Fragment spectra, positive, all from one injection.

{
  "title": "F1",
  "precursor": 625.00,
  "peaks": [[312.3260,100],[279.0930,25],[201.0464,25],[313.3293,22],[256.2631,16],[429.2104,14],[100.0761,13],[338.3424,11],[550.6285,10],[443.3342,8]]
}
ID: Reads as siloxane background ion. A better scan would help confirm this. Estimated probability 0.93. It comes off at 12.6 min.

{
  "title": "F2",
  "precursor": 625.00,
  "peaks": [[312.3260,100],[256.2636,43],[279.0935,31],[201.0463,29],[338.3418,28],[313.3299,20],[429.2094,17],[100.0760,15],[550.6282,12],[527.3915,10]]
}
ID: Reads as siloxane background ion. A better scan would help confirm this. Estimated probability 0.93. It comes off at 12.6 min.

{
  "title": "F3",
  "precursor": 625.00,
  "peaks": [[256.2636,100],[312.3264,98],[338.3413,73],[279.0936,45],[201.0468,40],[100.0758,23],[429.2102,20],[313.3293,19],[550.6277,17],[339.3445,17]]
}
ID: Reads as siloxane background ion. A better scan would help confirm this. Estimated probability 0.93. It comes off at 12.6 min.

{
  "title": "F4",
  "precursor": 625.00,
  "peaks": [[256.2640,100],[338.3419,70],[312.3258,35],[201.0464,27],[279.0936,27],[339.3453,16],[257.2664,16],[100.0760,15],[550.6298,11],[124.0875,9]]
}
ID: Reads as siloxane background ion. A better scan would help confirm this. Estimated probability 0.93. It comes off at 12.6 min.

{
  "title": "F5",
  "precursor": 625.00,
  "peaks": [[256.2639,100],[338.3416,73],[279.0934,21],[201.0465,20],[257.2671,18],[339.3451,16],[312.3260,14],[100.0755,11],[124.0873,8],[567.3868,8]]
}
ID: Reads as siloxane background ion. A better scan would help confirm this. Estimated probability 0.93. It comes off at 12.6 min.

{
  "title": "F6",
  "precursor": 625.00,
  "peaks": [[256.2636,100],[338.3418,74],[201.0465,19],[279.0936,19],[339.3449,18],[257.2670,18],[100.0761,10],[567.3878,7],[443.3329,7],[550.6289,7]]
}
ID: Reads as siloxane background ion. A better scan would help confirm this. Estimated probability 0.93. It comes off at 12.6 min.

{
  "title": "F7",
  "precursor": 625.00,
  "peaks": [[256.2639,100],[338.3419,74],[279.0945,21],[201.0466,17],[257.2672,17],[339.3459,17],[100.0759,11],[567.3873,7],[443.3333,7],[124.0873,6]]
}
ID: Reads as siloxane background ion. A better scan would help confirm this. Estimated probability 0.93. It comes off at 12.6 min.

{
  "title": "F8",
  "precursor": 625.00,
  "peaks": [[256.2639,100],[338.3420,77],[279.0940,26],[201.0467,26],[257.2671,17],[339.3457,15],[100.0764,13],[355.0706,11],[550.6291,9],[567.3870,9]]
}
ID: Reads as siloxane background ion. A better scan would help confirm this. Estimated probability 0.93. It comes off at 12.6 min.

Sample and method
Source given for the study: cover crops
Preparation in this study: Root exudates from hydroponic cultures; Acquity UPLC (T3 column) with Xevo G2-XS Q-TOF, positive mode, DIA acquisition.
Material: root exudate
Method: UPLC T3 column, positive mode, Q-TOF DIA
Setting: hydroponic
Study: CoverCrop RootExudates LCMS/MS DIA
Repository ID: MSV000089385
